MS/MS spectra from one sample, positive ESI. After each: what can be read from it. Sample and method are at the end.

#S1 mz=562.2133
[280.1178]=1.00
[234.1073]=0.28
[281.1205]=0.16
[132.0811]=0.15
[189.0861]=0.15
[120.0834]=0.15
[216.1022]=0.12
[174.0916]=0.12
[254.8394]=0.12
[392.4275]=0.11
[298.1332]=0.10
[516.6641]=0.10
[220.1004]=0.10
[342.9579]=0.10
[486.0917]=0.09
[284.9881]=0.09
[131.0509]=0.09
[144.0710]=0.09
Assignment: Ion formula probably C24H36NO14+. A better scan would help confirm this. (p = 0.72). Retention 82 s.
Peak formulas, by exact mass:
  132.0811 = C9H10N+
  174.0916 = C11H12NO+
  216.1022 = C13H14NO2+
  280.1178 = C14H18NO5+

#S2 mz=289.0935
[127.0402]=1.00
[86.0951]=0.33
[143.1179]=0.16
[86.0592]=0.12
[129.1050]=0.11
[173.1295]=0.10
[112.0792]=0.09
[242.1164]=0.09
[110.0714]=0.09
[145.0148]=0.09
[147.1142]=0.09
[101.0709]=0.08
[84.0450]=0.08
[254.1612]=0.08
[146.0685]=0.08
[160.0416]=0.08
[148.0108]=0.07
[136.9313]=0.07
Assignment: Precursor loses C6H10O5 to 127.0402. Low-mass fragments fit 101.0709 C4H9N2O+, 86.0592 C4H8NO+, 84.0450 C4H6NO+. Formula: undetermined. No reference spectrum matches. Retention 82 s.

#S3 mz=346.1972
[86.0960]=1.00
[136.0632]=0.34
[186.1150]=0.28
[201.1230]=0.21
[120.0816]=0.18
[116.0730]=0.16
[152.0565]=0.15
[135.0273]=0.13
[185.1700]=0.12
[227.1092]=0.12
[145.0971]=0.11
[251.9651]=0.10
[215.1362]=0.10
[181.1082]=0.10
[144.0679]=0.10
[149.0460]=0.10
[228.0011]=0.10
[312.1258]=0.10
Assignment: Ion C15H28N3O6+, likely [M+H]+ of C15H27N3O6; structure open. A better scan would help confirm this. (p = 0.86). Retention 83 s.
Peak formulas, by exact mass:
  86.0960 = C5H12N+
  120.0816 = C8H10N+
  136.0632 = C7H8N2O+•
  145.0971 = C6H13N2O2+
  186.1150 = C12H14N2+•
  201.1230 = C9H17N2O3+

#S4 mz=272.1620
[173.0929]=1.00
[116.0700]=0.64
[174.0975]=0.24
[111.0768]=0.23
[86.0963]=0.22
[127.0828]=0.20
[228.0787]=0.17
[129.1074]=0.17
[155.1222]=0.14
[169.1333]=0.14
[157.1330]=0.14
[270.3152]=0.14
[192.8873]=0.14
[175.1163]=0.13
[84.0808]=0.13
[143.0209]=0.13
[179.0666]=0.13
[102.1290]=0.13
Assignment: Ion formula probably C12H22N3O4+. A better scan would help confirm this. Retention 83 s.

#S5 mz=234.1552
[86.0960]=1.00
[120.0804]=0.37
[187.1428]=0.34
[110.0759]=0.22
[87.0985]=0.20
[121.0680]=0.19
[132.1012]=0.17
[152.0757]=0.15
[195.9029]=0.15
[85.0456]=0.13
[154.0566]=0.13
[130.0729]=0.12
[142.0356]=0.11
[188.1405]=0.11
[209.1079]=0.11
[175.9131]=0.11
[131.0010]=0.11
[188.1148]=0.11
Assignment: Formula: undetermined. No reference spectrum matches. Retention 85 s.

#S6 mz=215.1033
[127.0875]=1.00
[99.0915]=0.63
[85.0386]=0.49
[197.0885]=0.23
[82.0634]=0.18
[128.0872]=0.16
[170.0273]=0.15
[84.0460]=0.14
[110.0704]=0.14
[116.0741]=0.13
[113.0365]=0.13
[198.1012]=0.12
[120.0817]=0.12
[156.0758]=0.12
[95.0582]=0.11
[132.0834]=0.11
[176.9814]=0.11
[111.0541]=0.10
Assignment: Ion C9H15N2O4+, likely [M+H]+ of C9H14N2O4; structure open. A better scan would help confirm this. (p = 0.91). Retention 86 s.
Peak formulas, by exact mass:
  85.0386 = C3H5N2O+
  99.0915 = C5H11N2+
  120.0817 = C8H10N+ (CH5NO4 lost)
  127.0875 = C6H11N2O+ (C3H4O3 lost)
Ranked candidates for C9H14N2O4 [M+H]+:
  Cairomycin A, CC(C)C1NC(=O)C(CC(=O)O)NC1=O 0.23
  2-(3,6-dioxo-5-propylpiperazin-2-yl)acetic acid, CCCC1NC(=O)C(CC(=O)O)NC1=O 0.03
  not listed 0.74

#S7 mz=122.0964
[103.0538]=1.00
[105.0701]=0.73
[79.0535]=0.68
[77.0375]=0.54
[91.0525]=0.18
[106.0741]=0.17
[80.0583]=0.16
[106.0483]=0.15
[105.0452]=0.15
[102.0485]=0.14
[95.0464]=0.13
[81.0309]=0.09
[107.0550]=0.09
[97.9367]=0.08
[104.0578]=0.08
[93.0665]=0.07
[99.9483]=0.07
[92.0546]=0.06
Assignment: Precursor loses NH3 to 105.0701, C2H7N to 77.0375. Low-mass fragments fit 105.0701 C8H9+, 79.0535 C6H7+. Ranked ion formulas (unconfirmed): C8H12N+ (score 0.38, explains 22%). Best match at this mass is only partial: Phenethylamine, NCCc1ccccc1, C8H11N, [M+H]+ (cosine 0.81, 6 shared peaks). Retention 86 s.

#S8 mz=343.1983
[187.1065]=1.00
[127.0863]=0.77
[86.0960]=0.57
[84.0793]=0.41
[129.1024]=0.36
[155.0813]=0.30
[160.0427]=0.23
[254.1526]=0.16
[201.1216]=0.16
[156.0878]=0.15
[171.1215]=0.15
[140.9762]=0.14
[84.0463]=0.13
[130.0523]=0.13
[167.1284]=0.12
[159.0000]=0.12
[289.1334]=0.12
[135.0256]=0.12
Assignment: Ion C15H27N4O5+, likely [M+H]+ of C15H26N4O5; structure open. A better scan would help confirm this. (p = 0.81). Retention 87 s.
Peak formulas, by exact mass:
  86.0960 = C5H12N+
  127.0863 = C6H11N2O+
  129.1024 = C6H13N2O+
  130.0523 = C8H6N2+•
  155.0813 = C7H11N2O2+
  167.1284 = C8H15N4+
  187.1065 = C8H15N2O3+

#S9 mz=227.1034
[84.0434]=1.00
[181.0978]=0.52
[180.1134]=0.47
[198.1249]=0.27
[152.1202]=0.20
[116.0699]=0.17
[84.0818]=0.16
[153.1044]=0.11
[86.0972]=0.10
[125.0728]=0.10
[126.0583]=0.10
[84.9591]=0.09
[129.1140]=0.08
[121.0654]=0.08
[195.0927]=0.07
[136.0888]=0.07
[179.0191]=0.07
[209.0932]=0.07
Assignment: Ion formula probably C10H15N2O4+. Class: Carboxylic acids and derivatives. (p = 0.53). Retention 90 s.
Peak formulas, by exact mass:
  84.0434 = C4H6NO+
  86.0972 = C5H12N+
  116.0699 = C5H10NO2+
  121.0654 = C8H9O+
  181.0978 = C9H13N2O2+ (CH2O2 lost)
  209.0932 = C10H13N2O3+ (H2O lost)

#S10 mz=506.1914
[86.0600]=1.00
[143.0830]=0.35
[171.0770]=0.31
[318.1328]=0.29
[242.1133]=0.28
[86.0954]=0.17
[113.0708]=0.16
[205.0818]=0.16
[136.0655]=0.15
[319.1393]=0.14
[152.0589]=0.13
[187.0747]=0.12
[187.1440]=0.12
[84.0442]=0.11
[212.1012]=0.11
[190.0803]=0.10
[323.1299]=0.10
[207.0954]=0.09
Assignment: Low-mass fragments fit 113.0708 C5H9N2O+, 86.0600 C4H8NO+, 84.0442 C4H6NO+. Formula: undetermined. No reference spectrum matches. Retention 91 s.

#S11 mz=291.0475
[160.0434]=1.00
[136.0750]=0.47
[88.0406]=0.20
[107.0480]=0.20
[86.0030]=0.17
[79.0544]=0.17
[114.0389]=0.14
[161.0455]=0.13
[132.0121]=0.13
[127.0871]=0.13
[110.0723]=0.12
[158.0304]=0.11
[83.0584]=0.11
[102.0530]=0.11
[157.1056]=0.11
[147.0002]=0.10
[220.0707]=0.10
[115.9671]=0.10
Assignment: Composition C10H15N2O4S2+; not identified further. A better scan would help confirm this. (p = 0.90). Retention 94 s.
Peak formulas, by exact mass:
  79.0544 = C6H7+
  127.0871 = C6H11N2O+
  132.0121 = C4H6NO2S+
  136.0750 = C8H10NO+
  160.0434 = C6H10NO2S+

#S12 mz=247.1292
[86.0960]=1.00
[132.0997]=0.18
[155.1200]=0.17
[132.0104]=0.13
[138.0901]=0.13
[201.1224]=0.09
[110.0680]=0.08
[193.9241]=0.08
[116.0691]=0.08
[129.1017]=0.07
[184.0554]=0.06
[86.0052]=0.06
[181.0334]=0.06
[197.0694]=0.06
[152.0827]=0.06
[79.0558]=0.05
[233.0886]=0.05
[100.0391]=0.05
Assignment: Ion formula probably C10H19N2O5+. Class: Carboxylic acids and derivatives. (p = 0.55). Retention 98 s.
Peak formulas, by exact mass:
  86.0960 = C5H12N+
  100.0391 = C4H6NO2+
  129.1017 = C6H13N2O+
  201.1224 = C9H17N2O3+ (CH2O2 lost)

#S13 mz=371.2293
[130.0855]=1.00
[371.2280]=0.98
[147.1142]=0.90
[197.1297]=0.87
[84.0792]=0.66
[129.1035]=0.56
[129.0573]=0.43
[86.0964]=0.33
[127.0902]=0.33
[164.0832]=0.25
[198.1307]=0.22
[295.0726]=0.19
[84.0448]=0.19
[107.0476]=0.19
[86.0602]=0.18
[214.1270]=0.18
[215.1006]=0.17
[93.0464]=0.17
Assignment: Ion formula probably C17H31N4O5+. Retention 98 s.

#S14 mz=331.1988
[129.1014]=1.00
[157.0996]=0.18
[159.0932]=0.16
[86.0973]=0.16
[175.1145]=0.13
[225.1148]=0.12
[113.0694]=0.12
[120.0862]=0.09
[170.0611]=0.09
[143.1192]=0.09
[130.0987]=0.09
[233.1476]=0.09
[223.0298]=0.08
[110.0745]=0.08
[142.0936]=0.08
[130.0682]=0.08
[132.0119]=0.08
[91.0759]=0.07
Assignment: Ion formula probably C14H27N4O5+. A better scan would help confirm this. (p = 0.62). Retention 98 s.
Peak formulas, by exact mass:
  86.0973 = C5H12N+
  91.0759 = C4H11O2+
  129.1014 = C6H13N2O+
Ranked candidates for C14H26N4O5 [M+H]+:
  Leu-Gln-Ala, CC(C)CC(N)C(=O)NC(CCC(N)=O)C(=O)NC(C)C(=O)O 0.08
  Ile-Gln-Ala, CCC(C)C(N)C(=O)NC(CCC(N)=O)C(=O)NC(C)C(=O)O 0.04
  not listed 0.88

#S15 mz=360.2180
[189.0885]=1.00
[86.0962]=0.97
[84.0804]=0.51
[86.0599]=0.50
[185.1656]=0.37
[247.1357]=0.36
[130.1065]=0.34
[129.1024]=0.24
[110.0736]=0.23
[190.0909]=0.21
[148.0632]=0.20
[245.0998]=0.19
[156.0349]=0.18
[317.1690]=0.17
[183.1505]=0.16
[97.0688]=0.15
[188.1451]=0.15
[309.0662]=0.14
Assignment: Ion formula probably C21H30NO4+. A better scan would help confirm this. Much of the strong signal is not assigned to this ion. Retention 98 s.

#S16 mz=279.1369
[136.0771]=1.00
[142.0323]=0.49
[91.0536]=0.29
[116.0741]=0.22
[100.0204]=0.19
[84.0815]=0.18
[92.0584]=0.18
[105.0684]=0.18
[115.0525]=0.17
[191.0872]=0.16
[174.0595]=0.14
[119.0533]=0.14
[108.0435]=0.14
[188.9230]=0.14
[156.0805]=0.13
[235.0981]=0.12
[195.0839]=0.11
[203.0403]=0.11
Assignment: Low-mass fragments fit 156.0805 C11H10N+, 91.0536 C7H7+, 84.0815 C5H10N+. Often a marker: 91.0536 (benzyl or tropylium), 84.0815 (lysine or pipecolate immonium); isomers are possible. Formula: undetermined. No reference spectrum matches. Retention 101 s.

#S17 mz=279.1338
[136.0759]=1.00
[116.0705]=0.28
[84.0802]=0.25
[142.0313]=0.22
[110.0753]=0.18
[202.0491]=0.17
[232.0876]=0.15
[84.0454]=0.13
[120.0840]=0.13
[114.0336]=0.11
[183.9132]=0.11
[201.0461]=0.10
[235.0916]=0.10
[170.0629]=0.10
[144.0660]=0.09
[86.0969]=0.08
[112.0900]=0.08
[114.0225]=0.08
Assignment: Ion C14H19N2O4+, likely [M+H]+ of C14H18N2O4; structure open. Class: Carboxylic acids and derivatives. (p = 0.80). Retention 102 s.
Peak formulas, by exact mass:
  84.0802 = C5H10N+
  86.0969 = C5H12N+
  116.0705 = C5H10NO2+
  136.0759 = C8H10NO+
  144.0660 = C6H10NO3+
  202.0491 = C11H8NO3+ (C3H11NO lost)

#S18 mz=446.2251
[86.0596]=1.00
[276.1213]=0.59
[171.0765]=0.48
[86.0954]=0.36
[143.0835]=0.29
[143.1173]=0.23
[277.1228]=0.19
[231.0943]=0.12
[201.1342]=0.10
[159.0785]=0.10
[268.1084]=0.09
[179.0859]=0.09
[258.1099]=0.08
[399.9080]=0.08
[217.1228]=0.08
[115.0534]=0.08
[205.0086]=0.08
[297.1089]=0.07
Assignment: Ion C18H32N5O8+, likely [M+H]+ of C18H31N5O8; structure open. A better scan would help confirm this. (p = 0.92). Retention 102 s.
Peak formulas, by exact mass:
  86.0596 = C4H8NO+
  86.0954 = C5H12N+
  115.0534 = C9H7+
  143.1173 = C7H15N2O+
  171.0765 = C7H11N2O3+
  179.0859 = C14H11+
  201.1342 = C8H17N4O2+
  205.0086 = C5H5N2O7+
  217.1228 = C14H17O2+
  231.0943 = C4H15N4O7+
  268.1084 = C15H14N3O2+
  276.1213 = C15H18NO4+
  297.1089 = C13H17N2O6+
Ranked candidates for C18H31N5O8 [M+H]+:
  CC(C)CC(NC(=O)CN)C(=O)N1CC(O)CC1C(=O)NCC(=O)NC(CO)C(=O)O (in silico) 0.07
  CCC(C)C(NC(=O)CN)C(=O)N1CC(O)CC1C(=O)NCC(=O)NC(CO)C(=O)O (in silico) 0.03
  not listed 0.90

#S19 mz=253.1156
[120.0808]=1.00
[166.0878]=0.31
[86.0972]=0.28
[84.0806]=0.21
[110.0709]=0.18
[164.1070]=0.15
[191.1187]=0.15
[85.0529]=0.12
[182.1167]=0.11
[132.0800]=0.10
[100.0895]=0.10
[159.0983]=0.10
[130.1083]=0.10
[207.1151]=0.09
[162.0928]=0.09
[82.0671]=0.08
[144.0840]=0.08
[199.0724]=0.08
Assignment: Low-mass fragments fit 132.0800 C9H10N+, 110.0709 C5H8N3+, 86.0972 C5H12N+, 84.0806 C5H10N+. Often a marker: 110.0709 (histidine immonium), 86.0972 (leucine or isoleucine immonium), 84.0806 (lysine or pipecolate immonium); isomers are possible. Formula: undetermined. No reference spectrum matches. Retention 103 s.

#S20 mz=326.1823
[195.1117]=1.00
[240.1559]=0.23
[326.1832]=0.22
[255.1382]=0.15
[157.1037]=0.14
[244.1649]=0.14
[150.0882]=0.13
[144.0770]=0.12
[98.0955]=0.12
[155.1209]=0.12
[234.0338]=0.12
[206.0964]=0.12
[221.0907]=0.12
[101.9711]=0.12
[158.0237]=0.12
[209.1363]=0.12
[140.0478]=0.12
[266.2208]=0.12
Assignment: Low-mass fragments fit 98.0955 C6H12N+. Formula: undetermined. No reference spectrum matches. Retention 103 s.

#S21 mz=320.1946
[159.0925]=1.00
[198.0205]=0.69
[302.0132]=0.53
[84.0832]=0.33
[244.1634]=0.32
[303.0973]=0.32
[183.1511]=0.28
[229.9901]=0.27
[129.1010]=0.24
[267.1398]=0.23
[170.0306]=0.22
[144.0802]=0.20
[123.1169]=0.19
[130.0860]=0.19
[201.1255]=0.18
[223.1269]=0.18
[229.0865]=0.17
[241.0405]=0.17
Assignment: Low-mass fragments fit 144.0802 C10H10N+, 123.1169 C9H15+. Formula: undetermined. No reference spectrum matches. Retention 104 s.

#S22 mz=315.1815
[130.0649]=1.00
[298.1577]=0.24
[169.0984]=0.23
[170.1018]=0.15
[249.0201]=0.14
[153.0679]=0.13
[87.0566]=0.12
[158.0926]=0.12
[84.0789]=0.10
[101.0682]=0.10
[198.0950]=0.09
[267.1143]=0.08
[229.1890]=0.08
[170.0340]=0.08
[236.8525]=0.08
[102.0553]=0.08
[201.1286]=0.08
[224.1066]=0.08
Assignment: Ion formula probably C17H23N4O2+. (p = 0.56). Retention 105 s.
Peak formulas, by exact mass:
  102.0553 = C4H8NO2+
  130.0649 = C9H8N+
  158.0926 = C6H12N3O2+
  224.1066 = C15H14NO+ (C2H9N3O lost)

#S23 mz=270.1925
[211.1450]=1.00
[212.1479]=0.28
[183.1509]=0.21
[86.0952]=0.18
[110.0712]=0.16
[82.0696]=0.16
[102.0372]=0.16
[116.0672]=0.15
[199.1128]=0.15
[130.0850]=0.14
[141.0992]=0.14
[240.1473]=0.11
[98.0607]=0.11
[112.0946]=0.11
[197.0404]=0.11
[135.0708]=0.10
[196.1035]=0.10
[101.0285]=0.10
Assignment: Ion formula probably C12H24N5O2+. A better scan would help confirm this. Retention 105 s.

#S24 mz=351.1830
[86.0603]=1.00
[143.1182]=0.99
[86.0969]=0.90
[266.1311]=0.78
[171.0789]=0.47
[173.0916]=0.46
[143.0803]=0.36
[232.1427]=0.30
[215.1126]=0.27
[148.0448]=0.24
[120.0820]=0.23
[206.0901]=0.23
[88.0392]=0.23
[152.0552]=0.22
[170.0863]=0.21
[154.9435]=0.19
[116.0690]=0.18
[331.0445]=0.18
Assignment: Ion formula probably C19H28ClN2O2+. A better scan would help confirm this. Retention 107 s.

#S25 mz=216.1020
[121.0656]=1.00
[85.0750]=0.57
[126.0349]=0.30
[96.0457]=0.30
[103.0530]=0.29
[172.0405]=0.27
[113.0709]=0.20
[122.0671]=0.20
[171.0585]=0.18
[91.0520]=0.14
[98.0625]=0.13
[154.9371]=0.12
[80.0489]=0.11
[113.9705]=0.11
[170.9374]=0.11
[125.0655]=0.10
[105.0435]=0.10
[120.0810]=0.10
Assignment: Ion formula probably C13H14NO2+. Retention 108 s.

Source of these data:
Acquired on: maXis
Time: 72 h anaerobic incubation
Extract: methanol
Method: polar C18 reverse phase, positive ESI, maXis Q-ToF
Run type: medium control
Dataset: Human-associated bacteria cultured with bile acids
